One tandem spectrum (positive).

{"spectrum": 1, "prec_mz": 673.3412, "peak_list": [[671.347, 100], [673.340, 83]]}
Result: Ion formula probably C28H58KO15+. Another ion of the same compound would help confirm this. RT = 3.2 min

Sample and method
Sample origin: Homo sapiens
Acquired on: maXis impact HD
Run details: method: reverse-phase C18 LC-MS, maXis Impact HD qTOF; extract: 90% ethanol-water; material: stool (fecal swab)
Title: American Gut Phase 1 - Metabolomics
